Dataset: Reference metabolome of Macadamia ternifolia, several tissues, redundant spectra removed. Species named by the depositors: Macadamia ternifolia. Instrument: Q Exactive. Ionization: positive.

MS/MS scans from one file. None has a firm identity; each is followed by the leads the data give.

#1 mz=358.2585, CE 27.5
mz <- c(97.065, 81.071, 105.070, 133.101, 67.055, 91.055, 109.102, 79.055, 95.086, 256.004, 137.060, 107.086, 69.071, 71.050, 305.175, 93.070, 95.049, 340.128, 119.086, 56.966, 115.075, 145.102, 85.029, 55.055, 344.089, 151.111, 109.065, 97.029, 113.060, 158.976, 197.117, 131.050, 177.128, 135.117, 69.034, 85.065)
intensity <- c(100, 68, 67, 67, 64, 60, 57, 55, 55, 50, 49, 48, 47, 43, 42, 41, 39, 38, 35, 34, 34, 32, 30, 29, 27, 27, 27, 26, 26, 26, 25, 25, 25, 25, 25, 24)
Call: Best ion formula, uncertain: C19H36NO5+. (p = 0.62).
Fragment ions: 197.117 = C11H17O3+; 177.128 = C12H17O+; 151.111 = C10H15O+; 145.102 = C11H13+; 137.060 = C8H9O2+; 135.117 = C10H15+; 133.101 = C10H13+; 131.050 = C9H7O+; 119.086 = C9H11+; 115.075 = C6H11O2+; 113.060 = C6H9O2+; 109.102 = C8H13+; 109.065 = C7H9O+; 107.086 = C8H11+; 105.070 = C8H9+; 97.065 = C6H9O+; 97.029 = C5H5O2+; 95.086 = C7H11+; 95.049 = C6H7O+; 93.070 = C7H9+; 91.055 = C7H7+; 85.065 = C5H9O+; 85.029 = C4H5O2+; 81.071 = C6H9+; 79.055 = C6H7+; 71.050 = C4H7O+; 69.071 = C5H9+; 69.034 = C4H5O+; 67.055 = C5H7+; 55.055 = C4H7+

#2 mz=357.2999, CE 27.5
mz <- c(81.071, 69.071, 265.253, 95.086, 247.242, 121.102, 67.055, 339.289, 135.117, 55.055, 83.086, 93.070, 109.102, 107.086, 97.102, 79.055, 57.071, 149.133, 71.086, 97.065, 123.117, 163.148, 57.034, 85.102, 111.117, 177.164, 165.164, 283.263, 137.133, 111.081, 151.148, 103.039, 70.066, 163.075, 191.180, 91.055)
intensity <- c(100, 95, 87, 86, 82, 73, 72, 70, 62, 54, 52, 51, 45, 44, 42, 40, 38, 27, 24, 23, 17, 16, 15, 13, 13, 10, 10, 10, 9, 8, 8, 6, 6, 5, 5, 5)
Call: Tentatively the lipid MG 18:1 (C21H40O4, [M+H]+). (p = 0.51).
Fragment ions: 339.289 = C21H39O3+; 265.253 = C18H33O+; 247.242 = C18H31+; 191.180 = C14H23+; 177.164 = C13H21+; 165.164 = C12H21+; 163.148 = C12H19+; 151.148 = C11H19+; 149.133 = C11H17+; 137.133 = C10H17+; 135.117 = C10H15+; 123.117 = C9H15+; 121.102 = C9H13+; 111.117 = C8H15+; 111.081 = C7H11O+; 109.102 = C8H13+; 107.086 = C8H11+; 103.039 = C4H7O3+; 97.102 = C7H13+; 97.065 = C6H9O+; 95.086 = C7H11+; 93.070 = C7H9+; 91.055 = C7H7+; 85.102 = C6H13+; 83.086 = C6H11+; 81.071 = C6H9+; 79.055 = C6H7+; 71.086 = C5H11+; 69.071 = C5H9+; 67.055 = C5H7+; 57.071 = C4H9+; 57.034 = C3H5O+; 55.055 = C4H7+

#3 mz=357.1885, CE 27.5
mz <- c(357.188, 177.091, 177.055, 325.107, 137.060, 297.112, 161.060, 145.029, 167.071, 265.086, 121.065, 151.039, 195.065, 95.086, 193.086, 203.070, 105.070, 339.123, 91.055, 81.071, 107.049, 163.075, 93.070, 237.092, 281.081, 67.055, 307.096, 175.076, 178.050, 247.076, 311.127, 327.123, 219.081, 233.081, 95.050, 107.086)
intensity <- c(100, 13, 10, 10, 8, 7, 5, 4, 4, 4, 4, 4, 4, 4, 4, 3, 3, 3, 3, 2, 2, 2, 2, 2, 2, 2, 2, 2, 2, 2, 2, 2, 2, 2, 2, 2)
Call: Small ions: 121.065 C8H9O+, 107.086 C8H11+, 107.049 C7H7O+, 105.070 C8H9+, 95.086 C7H11+, 95.050 C6H7O+, 93.070 C7H9+, 91.055 C7H7+. Formula: undetermined. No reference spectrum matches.

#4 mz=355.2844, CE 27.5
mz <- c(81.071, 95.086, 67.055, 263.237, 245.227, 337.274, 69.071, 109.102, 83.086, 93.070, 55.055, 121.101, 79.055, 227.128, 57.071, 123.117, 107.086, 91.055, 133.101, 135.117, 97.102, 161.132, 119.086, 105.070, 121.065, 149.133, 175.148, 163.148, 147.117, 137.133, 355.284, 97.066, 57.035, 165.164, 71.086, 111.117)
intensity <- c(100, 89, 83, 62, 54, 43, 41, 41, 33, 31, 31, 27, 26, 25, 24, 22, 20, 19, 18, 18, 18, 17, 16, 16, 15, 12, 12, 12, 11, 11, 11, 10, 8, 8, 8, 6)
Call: Likely formula C21H38O4 ([M+H]+, ion C21H39O4+). (p = 0.97).
Fragment ions: 355.284 = C21H39O4+ (precursor); 337.274 = C21H37O3+; 263.237 = C18H31O+; 245.227 = C18H29+; 227.128 = C12H19O4+; 175.148 = C13H19+; 165.164 = C12H21+; 163.148 = C12H19+; 161.132 = C12H17+; 149.133 = C11H17+; 147.117 = C11H15+; 137.133 = C10H17+; 135.117 = C10H15+; 133.101 = C10H13+; 123.117 = C9H15+; 121.101 = C9H13+; 121.065 = C8H9O+; 119.086 = C9H11+; 111.117 = C8H15+; 109.102 = C8H13+; 107.086 = C8H11+; 105.070 = C8H9+; 97.102 = C7H13+; 97.066 = C6H9O+; 95.086 = C7H11+; 93.070 = C7H9+; 91.055 = C7H7+; 83.086 = C6H11+; 81.071 = C6H9+; 79.055 = C6H7+; 71.086 = C5H11+; 69.071 = C5H9+; 67.055 = C5H7+; 57.071 = C4H9+; 57.035 = C3H5O+; 55.055 = C4H7+

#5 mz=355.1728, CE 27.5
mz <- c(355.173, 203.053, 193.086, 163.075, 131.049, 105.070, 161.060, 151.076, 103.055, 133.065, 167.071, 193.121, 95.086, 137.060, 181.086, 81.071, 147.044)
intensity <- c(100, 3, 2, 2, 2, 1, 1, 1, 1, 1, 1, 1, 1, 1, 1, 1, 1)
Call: Best ion formula, uncertain: C16H28NaO7+. This spectrum alone may not be enough to confirm it. (p = 0.56).
Fragment ions: 355.173 = C16H28NaO7+ (precursor); 203.053 = C6H12NaO6+; 193.121 = C10H18NaO2+; 193.086 = C11H13O3+; 181.086 = C10H13O3+; 167.071 = C9H11O3+; 163.075 = C10H11O2+; 161.060 = C10H9O2+; 151.076 = C9H11O2+; 147.044 = C9H7O2+; 137.060 = C8H9O2+; 133.065 = C9H9O+; 131.049 = C9H7O+; 105.070 = C8H9+; 103.055 = C8H7+; 95.086 = C7H11+; 81.071 = C6H9+

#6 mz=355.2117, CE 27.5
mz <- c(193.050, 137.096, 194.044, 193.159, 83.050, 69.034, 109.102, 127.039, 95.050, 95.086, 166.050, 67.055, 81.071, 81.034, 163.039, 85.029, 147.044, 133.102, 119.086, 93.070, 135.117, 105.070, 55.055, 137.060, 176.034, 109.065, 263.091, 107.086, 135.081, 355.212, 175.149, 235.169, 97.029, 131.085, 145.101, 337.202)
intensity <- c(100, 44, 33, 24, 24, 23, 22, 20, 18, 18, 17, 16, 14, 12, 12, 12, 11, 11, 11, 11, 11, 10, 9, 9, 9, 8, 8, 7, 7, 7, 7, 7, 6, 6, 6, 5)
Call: Likely formula C19H30O6 ([M+H]+, ion C19H31O6+). (p = 0.80).
Fragment ions: 355.212 = C19H31O6+ (precursor); 337.202 = C19H29O5+; 235.169 = C15H23O2+; 193.159 = C13H21O+; 193.050 = C10H9O4+; 175.149 = C13H19+; 163.039 = C9H7O3+; 147.044 = C9H7O2+; 145.101 = C11H13+; 137.096 = C9H13O+; 137.060 = C8H9O2+; 135.117 = C10H15+; 135.081 = C9H11O+; 133.102 = C10H13+; 131.085 = C10H11+; 127.039 = C6H7O3+; 119.086 = C9H11+; 109.102 = C8H13+; 109.065 = C7H9O+; 107.086 = C8H11+; 105.070 = C8H9+; 97.029 = C5H5O2+; 95.086 = C7H11+; 95.050 = C6H7O+; 93.070 = C7H9+; 85.029 = C4H5O2+; 83.050 = C5H7O+; 81.071 = C6H9+; 81.034 = C5H5O+; 69.034 = C4H5O+; 67.055 = C5H7+; 55.055 = C4H7+

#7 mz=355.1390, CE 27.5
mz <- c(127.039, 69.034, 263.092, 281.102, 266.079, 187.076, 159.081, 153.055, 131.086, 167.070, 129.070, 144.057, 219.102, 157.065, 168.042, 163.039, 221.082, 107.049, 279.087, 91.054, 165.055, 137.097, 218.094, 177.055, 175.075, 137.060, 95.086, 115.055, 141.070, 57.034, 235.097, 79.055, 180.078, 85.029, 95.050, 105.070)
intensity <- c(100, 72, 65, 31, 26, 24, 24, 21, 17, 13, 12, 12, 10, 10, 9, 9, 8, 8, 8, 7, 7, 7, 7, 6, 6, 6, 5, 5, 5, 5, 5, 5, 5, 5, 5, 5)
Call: Likely formula C17H22O8 ([M+H]+, ion C17H23O8+). (p = 0.82).
Fragment ions: 281.102 = C14H17O6+; 279.087 = C14H15O6+; 266.079 = C13H14O6+•; 263.092 = C14H15O5+; 235.097 = C13H15O4+; 221.082 = C12H13O4+; 219.102 = C13H15O3+; 187.076 = C12H11O2+; 177.055 = C10H9O3+; 175.075 = C11H11O2+; 167.070 = C9H11O3+; 165.055 = C9H9O3+; 163.039 = C9H7O3+; 159.081 = C11H11O+; 157.065 = C11H9O+; 153.055 = C8H9O3+; 144.057 = C10H8O+•; 141.070 = C11H9+; 137.097 = C9H13O+; 137.060 = C8H9O2+; 131.086 = C10H11+; 129.070 = C10H9+; 127.039 = C6H7O3+; 115.055 = C9H7+; 107.049 = C7H7O+; 105.070 = C8H9+; 95.086 = C7H11+; 95.050 = C6H7O+; 91.054 = C7H7+; 85.029 = C4H5O2+; 79.055 = C6H7+; 69.034 = C4H5O+; 57.034 = C3H5O+

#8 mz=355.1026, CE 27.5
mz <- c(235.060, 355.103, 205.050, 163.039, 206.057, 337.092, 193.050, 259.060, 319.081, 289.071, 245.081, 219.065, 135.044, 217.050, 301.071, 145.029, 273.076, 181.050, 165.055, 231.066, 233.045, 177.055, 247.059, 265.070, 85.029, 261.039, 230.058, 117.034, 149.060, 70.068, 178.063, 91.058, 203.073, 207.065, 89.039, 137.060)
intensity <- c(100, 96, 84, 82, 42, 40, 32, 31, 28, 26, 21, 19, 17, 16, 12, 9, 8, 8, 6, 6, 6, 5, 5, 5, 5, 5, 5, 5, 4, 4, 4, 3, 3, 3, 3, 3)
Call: [M+H]+ of C16H18O9; a weak lead is Biflorin, Cc1cc(=O)c2c(O)c(C3OC(CO)C(O)C(O)C3O)c(O)cc2o1 or something close to it. (p = 0.51).
Fragment ions: 355.103 = C16H19O9+ (precursor); 337.092 = C16H17O8+; 319.081 = C16H15O7+; 301.071 = C16H13O6+; 289.071 = C15H13O6+; 273.076 = C15H13O5+; 259.060 = C14H11O5+; 245.081 = C14H13O4+; 235.060 = C12H11O5+; 233.045 = C12H9O5+; 231.066 = C13H11O4+; 219.065 = C12H11O4+; 217.050 = C12H9O4+; 206.057 = C11H10O4+•; 205.050 = C11H9O4+; 193.050 = C10H9O4+; 181.050 = C9H9O4+; 177.055 = C10H9O3+; 165.055 = C9H9O3+; 163.039 = C9H7O3+; 149.060 = C9H9O2+; 145.029 = C9H5O2+; 135.044 = C8H7O2+; 117.034 = C8H5O+; 85.029 = C4H5O2+
Chance of each structure for C16H18O9 [M+H]+: Biflorin, Cc1cc(=O)c2c(O)c(C3OC(CO)C(O)C(O)C3O)c(O)cc2o1, p=0.37; Isobiflorin, Cc1cc(=O)c2c(O)cc(O)c(C3OC(CO)C(O)C(O)C3O)c2o1, p=0.21; something else, p=0.42

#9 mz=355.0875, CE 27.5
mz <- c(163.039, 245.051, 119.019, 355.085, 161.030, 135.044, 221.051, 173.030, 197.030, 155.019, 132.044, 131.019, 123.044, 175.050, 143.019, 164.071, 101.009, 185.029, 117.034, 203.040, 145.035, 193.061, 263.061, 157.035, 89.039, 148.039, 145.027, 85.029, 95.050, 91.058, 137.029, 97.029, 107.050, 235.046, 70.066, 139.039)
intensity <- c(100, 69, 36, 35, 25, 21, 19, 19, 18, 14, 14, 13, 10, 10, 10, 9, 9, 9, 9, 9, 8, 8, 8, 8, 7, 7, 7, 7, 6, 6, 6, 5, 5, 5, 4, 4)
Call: Small ions: 123.044 C7H7O2+, 97.029 C5H5O2+, 95.050 C6H7O+, 89.039 C7H5+. Formula: undetermined. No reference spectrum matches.

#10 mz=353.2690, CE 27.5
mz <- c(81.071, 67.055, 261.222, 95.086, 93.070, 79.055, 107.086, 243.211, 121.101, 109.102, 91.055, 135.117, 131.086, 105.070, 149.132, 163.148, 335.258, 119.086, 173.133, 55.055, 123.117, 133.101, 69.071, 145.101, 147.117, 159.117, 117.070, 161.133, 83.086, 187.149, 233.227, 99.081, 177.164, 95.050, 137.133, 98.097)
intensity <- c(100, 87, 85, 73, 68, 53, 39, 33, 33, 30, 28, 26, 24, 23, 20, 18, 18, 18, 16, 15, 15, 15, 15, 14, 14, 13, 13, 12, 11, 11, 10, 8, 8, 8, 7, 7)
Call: Tentatively the lipid MG 18:3 (C21H36O4, [M+H]+). (p = 0.57).
Fragment ions: 335.258 = C21H35O3+; 261.222 = C18H29O+; 243.211 = C18H27+; 233.227 = C17H29+; 187.149 = C14H19+; 177.164 = C13H21+; 173.133 = C13H17+; 163.148 = C12H19+; 161.133 = C12H17+; 159.117 = C12H15+; 149.132 = C11H17+; 147.117 = C11H15+; 145.101 = C11H13+; 137.133 = C10H17+; 135.117 = C10H15+; 133.101 = C10H13+; 131.086 = C10H11+; 123.117 = C9H15+; 121.101 = C9H13+; 119.086 = C9H11+; 117.070 = C9H9+; 109.102 = C8H13+; 107.086 = C8H11+; 105.070 = C8H9+; 99.081 = C6H11O+; 95.086 = C7H11+; 95.050 = C6H7O+; 93.070 = C7H9+; 91.055 = C7H7+; 83.086 = C6H11+; 81.071 = C6H9+; 79.055 = C6H7+; 69.071 = C5H9+; 67.055 = C5H7+; 55.055 = C4H7+

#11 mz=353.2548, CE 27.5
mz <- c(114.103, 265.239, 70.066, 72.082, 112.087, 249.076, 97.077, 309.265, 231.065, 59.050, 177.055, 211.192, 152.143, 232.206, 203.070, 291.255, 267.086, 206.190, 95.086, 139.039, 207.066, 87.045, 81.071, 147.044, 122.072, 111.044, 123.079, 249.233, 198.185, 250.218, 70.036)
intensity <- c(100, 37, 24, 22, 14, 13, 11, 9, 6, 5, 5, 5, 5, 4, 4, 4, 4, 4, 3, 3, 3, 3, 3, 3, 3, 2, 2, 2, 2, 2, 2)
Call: Best ion formula, uncertain: C18H33N4O3+. (p = 0.81).
Fragment ions: 309.265 = C17H33N4O+; 265.239 = C15H29N4+; 232.206 = C16H26N+; 211.192 = C11H23N4+; 177.055 = C10H9O3+; 152.143 = C10H18N+; 114.103 = C5H12N3+; 112.087 = C5H10N3+; 97.077 = C5H9N2+; 72.082 = C4H10N+; 70.066 = C4H8N+; 59.050 = C3H7O+

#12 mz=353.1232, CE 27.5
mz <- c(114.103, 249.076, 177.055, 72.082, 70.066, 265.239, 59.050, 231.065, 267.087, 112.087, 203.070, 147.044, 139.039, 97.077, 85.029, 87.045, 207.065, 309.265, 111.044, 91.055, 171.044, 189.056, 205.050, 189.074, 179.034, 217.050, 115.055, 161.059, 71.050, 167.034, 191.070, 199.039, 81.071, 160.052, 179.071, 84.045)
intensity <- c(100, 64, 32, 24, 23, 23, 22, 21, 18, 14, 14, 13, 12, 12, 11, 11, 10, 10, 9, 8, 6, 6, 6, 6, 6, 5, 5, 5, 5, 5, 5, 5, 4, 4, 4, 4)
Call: Precursor loses C6H10O4 to 207.065. Small ions: 139.039 C7H7O3+, 115.055 C9H7+, 114.103 C5H12N3+, 112.087 C5H10N3+, 111.044 C6H7O2+, 97.077 C5H9N2+, 91.055 C7H7+, 87.045 C4H7O2+, 85.029 C4H5O2+. Formula: undetermined. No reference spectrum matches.

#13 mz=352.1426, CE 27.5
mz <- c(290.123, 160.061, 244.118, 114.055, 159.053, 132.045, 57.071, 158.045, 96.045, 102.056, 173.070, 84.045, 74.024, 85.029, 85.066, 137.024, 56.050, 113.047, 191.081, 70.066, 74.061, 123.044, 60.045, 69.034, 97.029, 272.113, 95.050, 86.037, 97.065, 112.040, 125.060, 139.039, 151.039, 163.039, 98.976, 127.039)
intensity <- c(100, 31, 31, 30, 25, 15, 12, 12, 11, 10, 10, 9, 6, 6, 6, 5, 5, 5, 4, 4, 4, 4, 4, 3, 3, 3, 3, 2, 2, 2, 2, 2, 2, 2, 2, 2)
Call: Formula candidates: C14H26NO7S+ (78% of fragment height). Under C14H26NO7S+: fragments: 290.123 C12H20NO7+, 244.118 C11H18NO5+, 160.061 C6H10NO4+, 158.045 C6H8NO4+, 137.024 C7H5O3+, 132.045 C8H6NO+, 123.044 C7H7O2+, 114.055 C5H8NO2+, 102.056 C4H8NO2+, 96.045 C5H6NO+, 85.066 C5H9O+, 85.029 C4H5O2+, 84.045 C4H6NO+, 74.061 C3H8NO+, 74.024 C2H4NO2+, 70.066 C4H8N+, 57.071 C4H9+, 56.050 C3H6N+. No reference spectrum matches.

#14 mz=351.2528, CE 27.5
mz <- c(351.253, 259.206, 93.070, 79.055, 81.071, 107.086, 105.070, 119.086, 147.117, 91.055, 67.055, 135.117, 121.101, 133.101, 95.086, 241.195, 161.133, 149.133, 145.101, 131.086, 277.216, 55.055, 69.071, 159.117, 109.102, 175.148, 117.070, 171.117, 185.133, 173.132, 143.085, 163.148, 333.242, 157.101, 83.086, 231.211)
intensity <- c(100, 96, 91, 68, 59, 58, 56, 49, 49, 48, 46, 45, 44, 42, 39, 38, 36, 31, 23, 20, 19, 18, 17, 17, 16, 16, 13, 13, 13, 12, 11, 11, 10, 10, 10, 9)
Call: Likely formula C21H34O4 ([M+H]+, ion C21H35O4+). (p = 0.93).
Fragment ions: 351.253 = C21H35O4+ (precursor); 333.242 = C21H33O3+; 277.216 = C18H29O2+; 259.206 = C18H27O+; 241.195 = C18H25+; 231.211 = C17H27+; 185.133 = C14H17+; 175.148 = C13H19+; 173.132 = C13H17+; 171.117 = C13H15+; 163.148 = C12H19+; 161.133 = C12H17+; 159.117 = C12H15+; 157.101 = C12H13+; 149.133 = C11H17+; 147.117 = C11H15+; 145.101 = C11H13+; 143.085 = C11H11+; 135.117 = C10H15+; 133.101 = C10H13+; 131.086 = C10H11+; 121.101 = C9H13+; 119.086 = C9H11+; 117.070 = C9H9+; 109.102 = C8H13+; 107.086 = C8H11+; 105.070 = C8H9+; 95.086 = C7H11+; 93.070 = C7H9+; 91.055 = C7H7+; 83.086 = C6H11+; 81.071 = C6H9+; 79.055 = C6H7+; 69.071 = C5H9+; 67.055 = C5H7+; 55.055 = C4H7+

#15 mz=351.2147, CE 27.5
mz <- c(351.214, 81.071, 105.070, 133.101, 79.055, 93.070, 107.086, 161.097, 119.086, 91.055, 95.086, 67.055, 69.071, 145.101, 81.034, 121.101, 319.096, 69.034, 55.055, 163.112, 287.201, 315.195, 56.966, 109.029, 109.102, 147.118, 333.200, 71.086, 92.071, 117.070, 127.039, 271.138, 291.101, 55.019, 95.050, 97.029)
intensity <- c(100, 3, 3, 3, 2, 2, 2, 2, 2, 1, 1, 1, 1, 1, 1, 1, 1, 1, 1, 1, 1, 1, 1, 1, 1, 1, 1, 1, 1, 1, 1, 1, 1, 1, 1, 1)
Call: Precursor loses 2 H2O to 315.195. Small ions: 147.118 C11H15+, 145.101 C11H13+, 133.101 C10H13+, 127.039 C6H7O3+, 121.101 C9H13+, 119.086 C9H11+, 117.070 C9H9+, 109.102 C8H13+, 109.029 C6H5O2+, 107.086 C8H11+, 105.070 C8H9+, 97.029 C5H5O2+, 95.086 C7H11+, 95.050 C6H7O+, 93.070 C7H9+, 92.071 C3H10NO2+, 91.055 C7H7+, 81.071 C6H9+, 81.034 C5H5O+. Formula: undetermined. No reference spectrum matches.

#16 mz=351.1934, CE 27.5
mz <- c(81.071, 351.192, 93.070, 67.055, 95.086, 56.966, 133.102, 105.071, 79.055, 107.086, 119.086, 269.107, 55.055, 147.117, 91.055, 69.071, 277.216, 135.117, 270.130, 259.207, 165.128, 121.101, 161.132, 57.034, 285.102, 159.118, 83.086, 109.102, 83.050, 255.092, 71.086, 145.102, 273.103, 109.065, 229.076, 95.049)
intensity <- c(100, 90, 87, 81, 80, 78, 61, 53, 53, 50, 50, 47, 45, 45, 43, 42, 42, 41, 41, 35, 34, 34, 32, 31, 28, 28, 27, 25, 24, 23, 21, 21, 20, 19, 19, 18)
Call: Small ions: 165.128 C11H17O+, 159.118 C12H15+, 147.117 C11H15+, 145.102 C11H13+, 135.117 C10H15+, 133.102 C10H13+, 121.101 C9H13+, 119.086 C9H11+, 109.102 C8H13+, 109.065 C7H9O+, 107.086 C8H11+, 105.071 C8H9+, 95.086 C7H11+, 95.049 C6H7O+, 93.070 C7H9+, 91.055 C7H7+, 83.086 C6H11+, 83.050 C5H7O+, 81.071 C6H9+, 79.055 C6H7+, 71.086 C5H11+. Formula: undetermined. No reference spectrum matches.
